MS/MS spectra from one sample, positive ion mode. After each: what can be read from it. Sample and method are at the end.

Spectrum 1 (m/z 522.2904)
mz = 83.0493 | y = 100 | ion = C5H7O+; mz = 101.0597 | y = 47 | ion = C5H9O2+; mz = 95.0855 | y = 32 | ion = C7H11+; mz = 109.1012 | y = 28 | ion = C8H13+; mz = 107.0855 | y = 27 | ion = C8H11+; mz = 97.0647 | y = 23 | ion = C6H9O+; mz = 133.1012 | y = 22; mz = 145.1011 | y = 22; mz = 121.1012 | y = 21; mz = 81.0700 | y = 21 | ion = C6H9+; mz = 169.0859 | y = 20 | ion = C9H13O3+; mz = 104.1069 | y = 20; mz = 119.0855 | y = 19 | ion = C9H11+; mz = 93.0699 | y = 19 | ion = C7H9+
Assignment: C24H44NO11+; most likely C24H40O11 as [M+NH4]+. No structure assigned. Elutes at 571 s.

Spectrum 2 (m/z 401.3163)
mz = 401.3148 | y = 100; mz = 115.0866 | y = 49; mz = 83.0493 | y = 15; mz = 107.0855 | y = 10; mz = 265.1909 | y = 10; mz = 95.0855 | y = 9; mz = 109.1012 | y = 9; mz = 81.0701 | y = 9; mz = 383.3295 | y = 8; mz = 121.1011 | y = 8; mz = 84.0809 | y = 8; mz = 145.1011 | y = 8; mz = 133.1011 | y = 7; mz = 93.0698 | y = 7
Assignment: Candidate ion formulas, none certain: C25H41N2O2+, score 0.58. The first would be C25H40N2O2 as [M+H]+. If C25H41N2O2+: peaks explained: 265.1909 C15H25N2O2+, 115.0866 C5H11N2O+, 109.1012 C8H13+, 107.0855 C8H11+, 95.0855 C7H11+, 93.0698 C7H9+, 84.0809 C5H10N+, 83.0493 C5H7O+, 81.0701 C6H9+. Elutes at 584 s.

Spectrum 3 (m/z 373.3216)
mz = 95.0855 | y = 100 | ion = C7H11+; mz = 81.0700 | y = 88 | ion = C6H9+; mz = 109.1012 | y = 84 | ion = C8H13+; mz = 149.1325 | y = 53 | ion = C11H17+; mz = 135.1167 | y = 47 | ion = C10H15+; mz = 107.0855 | y = 45 | ion = C8H11+; mz = 121.1011 | y = 41; mz = 93.0699 | y = 35 | ion = C7H9+; mz = 101.0709 | y = 33 | ion = C4H9N2O+; mz = 123.1167 | y = 30 | ion = C9H15+; mz = 205.1951 | y = 23 | ion = C15H25+; mz = 133.1011 | y = 20; mz = 119.0855 | y = 19 | ion = C9H11+; mz = 145.1011 | y = 19
Assignment: Best ion formula, uncertain: C24H41N2O+. Elutes at 592 s.

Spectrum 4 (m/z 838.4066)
mz = 155.0703 | y = 100 | ion = C8H11O3+; mz = 83.0493 | y = 70 | ion = C5H7O+; mz = 169.0858 | y = 27 | ion = C9H13O3+; mz = 87.0442 | y = 16 | ion = C4H7O2+; mz = 259.1176 | y = 16 | ion = C12H19O6+; mz = 173.0809 | y = 15 | ion = C8H13O4+; mz = 101.0596 | y = 13 | ion = C5H9O2+; mz = 255.1231 | y = 12 | ion = C13H19O5+; mz = 97.0649 | y = 12 | ion = C6H9O+; mz = 241.1079 | y = 10 | ion = C12H17O5+; mz = 149.0961 | y = 9 | ion = C10H13O+; mz = 95.0858 | y = 9 | ion = C7H11+; mz = 109.1015 | y = 8 | ion = C8H13+; mz = 107.0855 | y = 8 | ion = C8H11+
Assignment: C38H64NO19+; most likely C38H60O19 as [M+NH4]+. No structure assigned. Elutes at 598 s.

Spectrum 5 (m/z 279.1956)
mz = 261.2211 | y = 100; mz = 219.1742 | y = 89 | ion = C15H23O+ (C2H4O2 lost); mz = 279.1957 | y = 85 | ion = C17H27O3+ (precursor); mz = 247.1692 | y = 78 | ion = C16H23O2+ (CH4O lost); mz = 135.1167 | y = 57 | ion = C10H15+; mz = 95.0855 | y = 49 | ion = C7H11+; mz = 109.1011 | y = 42 | ion = C8H13+; mz = 121.1011 | y = 39; mz = 201.1635 | y = 38 | ion = C15H21+ (C2H6O3 lost); mz = 107.0855 | y = 38 | ion = C8H11+; mz = 81.0700 | y = 37 | ion = C6H9+; mz = 191.1429 | y = 36 | ion = C13H19O+ (C4H8O2 lost); mz = 159.1167 | y = 33 | ion = C12H15+; mz = 163.1117 | y = 29 | ion = C11H15O+
Assignment: Ion formula C17H27O3+; adduct and structure open. Elutes at 612 s.

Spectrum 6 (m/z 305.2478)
mz = 273.1848 | y = 100; mz = 121.1011 | y = 81; mz = 125.0961 | y = 79 | ion = C8H13O+; mz = 81.0700 | y = 71 | ion = C6H9+; mz = 305.2475 | y = 69 | ion = C20H33O2+ (precursor); mz = 119.0855 | y = 69 | ion = C9H11+; mz = 107.0855 | y = 61 | ion = C8H11+; mz = 97.1012 | y = 61 | ion = C7H13+; mz = 145.1011 | y = 57; mz = 131.0855 | y = 54 | ion = C10H11+; mz = 147.0804 | y = 50 | ion = C10H11O+; mz = 109.1012 | y = 46 | ion = C8H13+; mz = 95.0855 | y = 45 | ion = C7H11+; mz = 203.1275 | y = 43
Assignment: C20H33O2+; most likely C20H32O2 as [M+H]+. No structure assigned. Elutes at 642 s.

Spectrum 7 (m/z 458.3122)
mz = 90.0550 | y = 100 | ion = C3H8NO2+; mz = 340.2845 | y = 44 | ion = C20H38NO3+; mz = 95.0855 | y = 31 | ion = C7H11+; mz = 81.0700 | y = 30 | ion = C6H9+; mz = 109.1012 | y = 25 | ion = C8H13+; mz = 107.0855 | y = 24 | ion = C8H11+; mz = 121.1011 | y = 22; mz = 93.0699 | y = 19 | ion = C7H9+; mz = 83.0856 | y = 18 | ion = C6H11+; mz = 133.1010 | y = 17; mz = 119.0855 | y = 15 | ion = C9H11+; mz = 145.1011 | y = 14; mz = 123.1168 | y = 14 | ion = C9H15+; mz = 147.1169 | y = 14 | ion = C11H15+
Assignment: C24H44NO7+; most likely C24H43NO7 as [M+H]+. No structure assigned. Elutes at 650 s.

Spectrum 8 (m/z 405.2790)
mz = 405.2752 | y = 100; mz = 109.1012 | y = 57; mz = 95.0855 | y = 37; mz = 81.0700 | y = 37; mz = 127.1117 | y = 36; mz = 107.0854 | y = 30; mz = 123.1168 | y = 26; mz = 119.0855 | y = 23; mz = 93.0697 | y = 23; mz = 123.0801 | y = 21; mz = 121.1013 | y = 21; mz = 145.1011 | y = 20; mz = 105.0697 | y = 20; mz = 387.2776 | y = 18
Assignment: Candidate ion formulas, none certain: C28H37O2+, score 0.83. If C28H37O2+: peaks explained: 127.1117 C8H15O+, 123.1168 C9H15+, 119.0855 C9H11+, 109.1012 C8H13+, 107.0854 C8H11+, 105.0697 C8H9+, 95.0855 C7H11+, 93.0697 C7H9+, 81.0700 C6H9+. Elutes at 661 s.

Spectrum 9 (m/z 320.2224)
mz = 320.2222 | y = 100 | ion = C19H30NO3+ (precursor); mz = 260.2007 | y = 25 | ion = C17H26NO+ (C2H4O2 lost); mz = 288.1953 | y = 16 | ion = C18H26NO2+ (CH4O lost); mz = 81.0699 | y = 6 | ion = C6H9+; mz = 221.8287 | y = 5
Assignment: C19H30NO3+; most likely C19H29NO3 as [M+H]+. No structure assigned. Elutes at 687 s.
Possible structures for C19H29NO3 [M+H]+ (probability): methyl 2-benzamido-9-methyldecanoate, COC(=O)C(CCCCCCC(C)C)NC(=O)c1ccccc1: 18%; other: 82%

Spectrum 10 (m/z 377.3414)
mz = 81.0701 | y = 100 | ion = C6H9+; mz = 109.1013 | y = 83 | ion = C8H13+; mz = 95.0855 | y = 80 | ion = C7H11+; mz = 107.0854 | y = 59 | ion = C8H11+; mz = 377.3398 | y = 55 | ion = C25H45O2+ (precursor); mz = 83.0855 | y = 48 | ion = C6H11+; mz = 265.1578 | y = 41; mz = 264.1493 | y = 39; mz = 123.1168 | y = 37 | ion = C9H15+; mz = 121.1012 | y = 33; mz = 97.1012 | y = 31 | ion = C7H13+; mz = 135.1167 | y = 28 | ion = C10H15+; mz = 115.0752 | y = 28 | ion = C6H11O2+; mz = 93.0698 | y = 25 | ion = C7H9+
Assignment: Likely the lipid FA 25:3 (C25H44O2, [M+H]+). Elutes at 722 s.

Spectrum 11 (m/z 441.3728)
mz = 441.3747 | y = 100 | ion = C30H49O2+ (precursor); mz = 297.2571 | y = 24 | ion = C22H33+; mz = 287.2372 | y = 18 | ion = C20H31O+; mz = 95.0854 | y = 17 | ion = C7H11+; mz = 121.1011 | y = 16; mz = 109.1011 | y = 16 | ion = C8H13+; mz = 161.1321 | y = 15 | ion = C12H17+; mz = 107.0854 | y = 14 | ion = C8H11+; mz = 81.0699 | y = 12 | ion = C6H9+; mz = 85.0648 | y = 10 | ion = C5H9O+; mz = 315.2673 | y = 10 | ion = C22H35O+; mz = 269.2263 | y = 9 | ion = C20H29+; mz = 97.1010 | y = 9 | ion = C7H13+; mz = 147.1167 | y = 9 | ion = C11H15+
Assignment: [M+H]+ of C30H48O2; probably 11-oxo-alpha-amyrin, CC1CCC2(C)CCC3(C)C(=CC(=O)C4C5(C)CCC(O)C(C)(C)C5CCC43C)C2C1C or a near isomer. Class: Prenol lipids. Elutes at 729 s.
Possible structures for C30H48O2 [M+H]+ (probability): 11-oxo-beta-amyrin, CC1(C)CCC2(C)CCC3(C)C(=CC(=O)C4C5(C)CCC(O)C(C)(C)C5CCC43C)C2C1: 28%; 11-oxo-alpha-amyrin, CC1CCC2(C)CCC3(C)C(=CC(=O)C4C5(C)CCC(O)C(C)(C)C5CCC43C)C2C1C: 17%; other: 55%

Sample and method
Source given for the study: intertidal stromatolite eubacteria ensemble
Mass spectrometer: Q Exactive
Study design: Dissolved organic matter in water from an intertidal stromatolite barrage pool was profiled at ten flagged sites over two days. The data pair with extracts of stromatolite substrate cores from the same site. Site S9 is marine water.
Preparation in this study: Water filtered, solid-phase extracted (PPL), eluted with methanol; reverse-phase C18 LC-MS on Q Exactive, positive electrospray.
Setting: stromatolite barrage pool
Site: S7
Method: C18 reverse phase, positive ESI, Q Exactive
Extract: methanol (100%)
Material: pool water (dissolved organic matter)
Project: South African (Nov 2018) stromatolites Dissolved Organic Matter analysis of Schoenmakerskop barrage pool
